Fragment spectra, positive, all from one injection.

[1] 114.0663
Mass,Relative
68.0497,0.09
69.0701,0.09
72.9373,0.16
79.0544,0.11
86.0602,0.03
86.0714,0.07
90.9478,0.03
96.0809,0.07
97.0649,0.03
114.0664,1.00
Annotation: Ion formula C4H8N3O+; adduct and structure open. Retention 2.1 min.

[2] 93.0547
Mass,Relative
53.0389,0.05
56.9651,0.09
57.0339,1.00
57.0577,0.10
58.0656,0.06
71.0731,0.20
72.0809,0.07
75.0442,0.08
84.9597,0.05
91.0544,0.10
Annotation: Likely Glycerol, OCC(O)CO (C3H8O3, [M+H]+). Likely class: Organooxygen compounds. (p = 0.80). Retention 2.1 min.
Peak assignments: 57.0339 C3H5O+ (2 H2O lost) | 75.0442 C3H7O2+ (H2O lost)
Structure candidates for C3H8O3 [M+H]+, most likely first: Glycerol, OCC(O)CO 0.80 | other 0.20

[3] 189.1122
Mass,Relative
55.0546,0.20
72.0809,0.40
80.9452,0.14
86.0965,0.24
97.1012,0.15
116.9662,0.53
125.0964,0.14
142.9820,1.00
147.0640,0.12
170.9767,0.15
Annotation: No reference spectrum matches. No formula scored well. Losses from the precursor: CH2O2 + H2O to 125.0964. Low-mass fragments fit 125.0964 C8H13O+, 97.1012 C7H13+, 86.0965 C5H12N+, 72.0809 C4H10N+, 55.0546 C4H7+. Retention 2.2 min.

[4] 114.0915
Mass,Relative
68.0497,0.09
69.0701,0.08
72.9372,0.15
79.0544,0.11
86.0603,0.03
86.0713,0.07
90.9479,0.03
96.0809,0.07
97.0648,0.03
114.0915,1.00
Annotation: Tentatively Caprolactam, OC1=NCCCCC1 (C6H11NO, [M+H]+). (p = 0.68). Retention 2.1 min.
Peak assignments: 68.0497 C4H6N+ (C2H6O lost) | 69.0701 C5H9+ (CH3NO lost) | 79.0544 C6H7+ (H2O + NH3 lost) | 86.0603 C4H8NO+ (C2H4 lost) | 96.0809 C6H10N+ (H2O lost) | 97.0648 C6H9O+ (NH3 lost) | 114.0915 C6H12NO+ precursor
Structure candidates, most likely first: Caprolactam, OC1=NCCCCC1 as [M+H]+ 0.68 | Aminocaproic acid, NCCCCCC(=O)O as [M+H-H2O]+ 0.04 | other 0.28

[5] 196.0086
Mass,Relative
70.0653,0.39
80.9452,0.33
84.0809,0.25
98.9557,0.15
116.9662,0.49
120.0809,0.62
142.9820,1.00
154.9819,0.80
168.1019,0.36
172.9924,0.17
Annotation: Likely metal adduct ion. (p = 0.66). Retention 2.2 min.

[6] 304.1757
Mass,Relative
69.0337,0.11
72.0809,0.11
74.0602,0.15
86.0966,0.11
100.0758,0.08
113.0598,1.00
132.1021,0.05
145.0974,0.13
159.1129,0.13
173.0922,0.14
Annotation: Tentatively C=C(C)C(=O)OCCOCCOCCOC(=O)C(=C)C (C14H22O6, [M+NH4]+). (p = 0.70). Retention 2.0 min.
Peak assignments: 69.0337 C4H5O+ | 113.0598 C6H9O2+
Structure candidates for C14H22O6 [M+NH4]+, most likely first: C=C(C)C(=O)OCCOCCOCCOC(=O)C(=C)C 0.70 | other 0.30

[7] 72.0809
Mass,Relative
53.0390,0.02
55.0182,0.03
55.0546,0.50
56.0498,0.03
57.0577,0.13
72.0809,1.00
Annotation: Ion formula C4H10N+; adduct and structure open. May be an in-source fragment. (p = 1.00). Retention 1.9 min.
Peak assignments: 55.0546 C4H7+ (NH3 lost) | 56.0498 C3H6N+ (CH4 lost) | 72.0809 C4H10N+ precursor

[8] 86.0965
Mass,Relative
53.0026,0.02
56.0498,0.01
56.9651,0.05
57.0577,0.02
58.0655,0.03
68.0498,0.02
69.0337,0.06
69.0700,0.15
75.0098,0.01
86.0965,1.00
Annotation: C5H12N+; most likely C5H11N as [M+H]+. No structure assigned. (p = 0.80). Retention 2.2 min.
Peak assignments: 56.0498 C3H6N+ (C2H6 lost) | 58.0655 C3H8N+ (C2H4 lost) | 69.0700 C5H9+ (NH3 lost) | 86.0965 C5H12N+ precursor
Structure candidates for C5H11N [M+H]+, most likely first: pentan-2-imine, CCCC(C)=N 0.07 | Piperidine, C1CCNCC1 0.06 | 2-methylbutan-1-imine, CCC(C)C=N 0.03 | other 0.84

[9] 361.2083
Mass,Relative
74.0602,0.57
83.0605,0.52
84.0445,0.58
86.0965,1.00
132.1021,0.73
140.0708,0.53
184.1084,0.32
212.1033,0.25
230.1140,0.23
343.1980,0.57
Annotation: [M+H]+ of C15H28N4O6; a weak lead is Gln-Thr-Leu, CC(C)CC(NC(=O)C(NC(=O)C(N)CCC(N)=O)C(C)O)C(=O)O or something close to it. (p = 0.52). Retention 2.0 min.
Peak assignments: 74.0602 C3H8NO+ | 83.0605 C4H7N2+ | 84.0445 C4H6NO+ | 86.0965 C5H12N+ | 132.1021 C6H14NO2+ | 140.0708 C7H10NO2+ | 184.1084 C8H14N3O2+ | 212.1033 C9H14N3O3+ | 230.1140 C9H16N3O4+ | 343.1980 C15H27N4O5+ (H2O lost)
Structure candidates for C15H28N4O6 [M+H]+, most likely first: Gln-Thr-Leu, CC(C)CC(NC(=O)C(NC(=O)C(N)CCC(N)=O)C(C)O)C(=O)O 0.30 | Gln-Thr-Ile, CCC(C)C(NC(=O)C(NC(=O)C(N)CCC(N)=O)C(C)O)C(=O)O 0.11 | other 0.59

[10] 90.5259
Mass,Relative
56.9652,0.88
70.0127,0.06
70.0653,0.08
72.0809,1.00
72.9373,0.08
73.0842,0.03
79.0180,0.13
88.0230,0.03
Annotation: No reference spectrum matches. No formula scored well. Retention 1.9 min.

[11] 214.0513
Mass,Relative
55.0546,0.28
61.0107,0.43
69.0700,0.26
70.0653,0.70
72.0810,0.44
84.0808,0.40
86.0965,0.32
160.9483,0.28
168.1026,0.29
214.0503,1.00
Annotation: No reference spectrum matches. No formula scored well. Low-mass fragments fit 84.0808 C5H10N+. Retention 2.0 min.

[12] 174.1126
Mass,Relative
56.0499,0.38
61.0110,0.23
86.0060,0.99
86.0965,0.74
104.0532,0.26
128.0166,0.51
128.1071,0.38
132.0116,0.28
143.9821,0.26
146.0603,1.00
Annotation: C8H16NO3+; most likely C8H15NO3 as [M+H]+. No structure assigned. Retention 2.1 min.

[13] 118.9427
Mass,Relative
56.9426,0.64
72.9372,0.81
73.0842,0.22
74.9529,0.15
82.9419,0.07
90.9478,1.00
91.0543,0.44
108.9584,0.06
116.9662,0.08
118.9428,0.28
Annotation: Likely inorganic or metal-containing ion. (p = 0.80). Retention 2.0 min.

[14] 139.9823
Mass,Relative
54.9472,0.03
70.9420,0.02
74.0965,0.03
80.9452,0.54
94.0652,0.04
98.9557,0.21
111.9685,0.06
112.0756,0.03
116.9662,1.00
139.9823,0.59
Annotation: Likely inorganic or metal-containing ion. (p = 0.80). Retention 1.9 min.

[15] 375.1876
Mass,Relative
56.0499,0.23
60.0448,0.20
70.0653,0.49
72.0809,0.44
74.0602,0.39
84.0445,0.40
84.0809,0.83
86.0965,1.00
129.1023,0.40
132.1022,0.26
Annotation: C15H27N4O7+; most likely C15H26N4O7 as [M+H]+. No structure assigned. (p = 0.79). Retention 2.2 min.
Peak assignments: 56.0499 C3H6N+ | 60.0448 C2H6NO+ | 70.0653 C4H8N+ | 72.0809 C4H10N+ | 74.0602 C3H8NO+ | 84.0445 C4H6NO+ | 84.0809 C5H10N+ | 86.0965 C5H12N+ | 129.1023 C6H13N2O+ | 132.1022 C6H14NO2+
Structure candidates for C15H26N4O7 [M+H]+, most likely first: Gln-Asp-Ile, CCC(C)C(NC(=O)C(CC(=O)O)NC(=O)C(N)CCC(N)=O)C(=O)O 0.07 | Asn-Glu-Ile, CCC(C)C(NC(=O)C(CCC(=O)O)NC(=O)C(N)CC(N)=O)C(=O)O 0.03 | other 0.90

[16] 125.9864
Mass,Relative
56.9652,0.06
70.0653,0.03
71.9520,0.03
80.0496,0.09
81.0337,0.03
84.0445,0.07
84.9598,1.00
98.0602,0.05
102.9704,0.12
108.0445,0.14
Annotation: Likely calcium adduct ion: CaC3H4NO2+. (p = 0.65). Retention 2.1 min.

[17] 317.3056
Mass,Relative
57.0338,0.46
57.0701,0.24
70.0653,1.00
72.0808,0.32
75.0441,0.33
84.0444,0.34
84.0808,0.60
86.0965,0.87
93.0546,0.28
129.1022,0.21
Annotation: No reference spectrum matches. No formula scored well. Low-mass fragments fit 93.0546 C3H9O3+, 86.0965 C5H12N+, 84.0808 C5H10N+, 84.0444 C4H6NO+, 75.0441 C3H7O2+, 72.0808 C4H10N+, 70.0653 C4H8N+, 57.0701 C4H9+, 57.0338 C3H5O+. Retention 2.1 min.

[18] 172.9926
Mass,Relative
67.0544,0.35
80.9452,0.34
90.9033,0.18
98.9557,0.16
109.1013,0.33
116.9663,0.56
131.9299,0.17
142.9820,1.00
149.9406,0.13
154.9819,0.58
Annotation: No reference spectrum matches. No formula scored well. Losses from the precursor: H2O to 154.9819, CH2O to 142.9820. Retention 2.1 min.

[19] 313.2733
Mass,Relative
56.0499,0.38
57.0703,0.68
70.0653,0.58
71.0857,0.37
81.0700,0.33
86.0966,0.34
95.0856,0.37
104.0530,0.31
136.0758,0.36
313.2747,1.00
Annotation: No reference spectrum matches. No formula scored well. Low-mass fragments fit 95.0856 C7H11+, 86.0966 C5H12N+, 81.0700 C6H9+, 71.0857 C5H11+, 70.0653 C4H8N+, 57.0703 C4H9+, 56.0499 C3H6N+. Retention 1.9 min.

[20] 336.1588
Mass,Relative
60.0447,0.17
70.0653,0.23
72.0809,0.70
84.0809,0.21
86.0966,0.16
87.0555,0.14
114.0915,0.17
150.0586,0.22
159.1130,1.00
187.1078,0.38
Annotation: [M+H]+ of C13H25N3O5S; a weak lead is Ser-Val-Met, CSCCC(NC(=O)C(NC(=O)C(N)CO)C(C)C)C(=O)O or something close to it. Likely class: Carboxylic acids and derivatives. (p = 0.63). Retention 2.1 min.
Peak assignments: 60.0447 C2H6NO+ | 70.0653 C4H8N+ | 72.0809 C4H10N+ | 84.0809 C5H10N+ | 86.0966 C5H12N+ | 87.0555 C3H7N2O+ | 114.0915 C6H12NO+ | 150.0586 C5H12NO2S+ | 159.1130 C7H15N2O2+ | 187.1078 C8H15N2O3+
Structure candidates for C13H25N3O5S [M+H]+, most likely first: Ser-Val-Met, CSCCC(NC(=O)C(NC(=O)C(N)CO)C(C)C)C(=O)O 0.63 | other 0.37

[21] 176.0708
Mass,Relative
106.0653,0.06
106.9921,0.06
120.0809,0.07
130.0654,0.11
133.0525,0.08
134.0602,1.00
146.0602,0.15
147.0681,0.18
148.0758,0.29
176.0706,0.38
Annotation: Likely 5-Hydroxyindoleacetaldehyde, O=CCc1c[nH]c2ccc(O)cc12 (C10H9NO2, [M+H]+). Likely class: Indoles and derivatives. (p = 0.77). Retention 2.0 min.
Peak assignments: 106.0653 C7H8N+ (C3H2O2 lost) | 120.0809 C8H10N+ (C2O2 lost) | 130.0654 C9H8N+ indolylmethyl (quinolinium) | 134.0602 C8H8NO+ (C2H2O lost) | 146.0602 C9H8NO+ (CH2O lost) | 147.0681 C9H9NO+• | 148.0758 C9H10NO+ (CO lost) | 176.0706 C10H10NO2+ precursor
Structure candidates for C10H9NO2 [M+H]+, most likely first: 5-Hydroxyindoleacetaldehyde, O=CCc1c[nH]c2ccc(O)cc12 0.77 | other 0.23

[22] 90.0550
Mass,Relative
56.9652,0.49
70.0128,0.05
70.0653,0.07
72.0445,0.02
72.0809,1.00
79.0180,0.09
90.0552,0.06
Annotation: Ion formula C3H8NO2+; adduct and structure open. Some main peaks are unassigned, so the spectrum may be mixed. Retention 1.9 min.

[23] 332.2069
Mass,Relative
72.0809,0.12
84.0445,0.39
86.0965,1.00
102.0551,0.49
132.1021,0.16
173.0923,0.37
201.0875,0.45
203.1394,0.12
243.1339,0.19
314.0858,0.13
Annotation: C16H30NO6+; most likely C16H29NO6 as [M+H]+. No structure assigned. This scan alone may not settle the call. (p = 0.76). Retention 1.9 min.
Peak assignments: 72.0809 C4H10N+ | 84.0445 C4H6NO+ | 86.0965 C5H12N+ | 102.0551 C4H8NO2+ | 132.1021 C6H14NO2+
Structure candidates for C16H29NO6 [M+H]+, most likely first: 3-hydroxyundecanoyl glutamic acid, CCCCCCCCC(O)CC(=O)NC(CCC(=O)O)C(=O)O (in silico) 0.12 | other 0.88

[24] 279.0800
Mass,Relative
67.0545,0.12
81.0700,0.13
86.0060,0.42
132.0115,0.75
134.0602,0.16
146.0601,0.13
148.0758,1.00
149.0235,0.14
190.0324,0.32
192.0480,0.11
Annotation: Likely O=C(O)C1CSC(Cc2c[nH]c3ccc(O)cc23)N1 (C13H14N2O3S, [M+H]+). Likely class: Carboxylic acids and derivatives. (p = 0.72). Retention 2.1 min.
Peak assignments: 67.0545 C5H7+ | 81.0700 C6H9+ | 86.0060 C3H4NS+ | 132.0115 C4H6NO2S+ | 134.0602 C8H8NO+ | 146.0601 C9H8NO+ | 148.0758 C9H10NO+ | 149.0235 C8H5O3+ | 190.0324 C10H8NOS+ (C3H7NO2 lost) | 192.0480 C10H10NOS+ (C3H5NO2 lost)
Structure candidates for C13H14N2O3S [M+H]+, most likely first: O=C(O)C1CSC(Cc2c[nH]c3ccc(O)cc23)N1 0.72 | other 0.28

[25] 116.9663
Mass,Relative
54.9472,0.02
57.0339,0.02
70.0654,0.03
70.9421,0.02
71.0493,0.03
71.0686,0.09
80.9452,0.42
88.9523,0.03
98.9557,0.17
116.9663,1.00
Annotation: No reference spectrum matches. No formula scored well. Losses from the precursor: H2O to 98.9557, 2 H2O to 80.9452. Retention 1.9 min.

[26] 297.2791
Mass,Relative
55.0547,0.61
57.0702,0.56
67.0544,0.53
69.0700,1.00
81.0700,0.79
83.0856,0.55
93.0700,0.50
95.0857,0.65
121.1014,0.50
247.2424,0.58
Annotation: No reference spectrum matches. No formula scored well. Low-mass fragments fit 95.0857 C7H11+, 93.0700 C7H9+, 83.0856 C6H11+, 81.0700 C6H9+, 69.0700 C5H9+, 67.0544 C5H7+, 57.0702 C4H9+, 55.0547 C4H7+. Retention 2.1 min.

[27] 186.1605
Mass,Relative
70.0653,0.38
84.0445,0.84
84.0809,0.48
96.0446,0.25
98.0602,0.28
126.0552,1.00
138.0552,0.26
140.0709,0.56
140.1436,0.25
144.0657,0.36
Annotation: Best ion formula, uncertain: C9H20N3O+. Another ion of the same compound would help confirm this. (p = 0.58). Retention 2.2 min.
Peak assignments: 70.0653 C4H8N+ | 84.0445 C4H6NO+ | 84.0809 C5H10N+ | 96.0446 C5H6NO+ (C4H14N2 lost) | 98.0602 C5H8NO+ (C4H12N2 lost)

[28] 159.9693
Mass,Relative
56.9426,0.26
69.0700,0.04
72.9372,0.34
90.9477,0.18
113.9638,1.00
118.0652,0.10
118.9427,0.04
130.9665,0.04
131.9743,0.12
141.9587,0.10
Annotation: Likely inorganic or metal-containing ion. (p = 0.80). Retention 1.9 min.

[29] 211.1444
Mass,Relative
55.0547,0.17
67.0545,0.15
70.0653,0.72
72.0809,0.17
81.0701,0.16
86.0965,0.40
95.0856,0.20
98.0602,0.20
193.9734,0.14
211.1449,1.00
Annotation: C11H19N2O2+; most likely C11H18N2O2 as [M+H]+. No structure assigned. Likely class: Carboxylic acids and derivatives. (p = 0.84). Retention 2.1 min.
Peak assignments: 55.0547 C4H7+ | 67.0545 C5H7+ | 70.0653 C4H8N+ | 72.0809 C4H10N+ | 81.0701 C6H9+ | 86.0965 C5H12N+ | 95.0856 C7H11+ | 98.0602 C5H8NO+ | 211.1449 C11H19N2O2+ precursor
Structure candidates for C11H18N2O2 [M+H]+, most likely first: Cyclo(proline-leucine), CC(C)CC1NC(=O)C2CCCN2C1=O 0.48 | other 0.52

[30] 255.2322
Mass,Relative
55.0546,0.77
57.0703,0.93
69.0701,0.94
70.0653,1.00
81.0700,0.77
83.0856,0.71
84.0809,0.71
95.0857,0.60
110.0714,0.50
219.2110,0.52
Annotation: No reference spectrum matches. No formula scored well. Losses from the precursor: 2 H2O to 219.2110. Low-mass fragments fit 95.0857 C7H11+, 83.0856 C6H11+, 81.0700 C6H9+, 69.0701 C5H9+, 57.0703 C4H9+, 55.0546 C4H7+. Retention 2.1 min.

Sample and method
Sample origin: Mus musculus
Acquired on: Q Exactive
Health: Chagas disease
Time: 12 days post infection
Method: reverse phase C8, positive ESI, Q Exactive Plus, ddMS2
Setting: 5 cm from anus
Material: large intestine tissue
Treatment: Trypanosoma cruzi infection
Data set: Mice GIMap Large-Intestine Positive
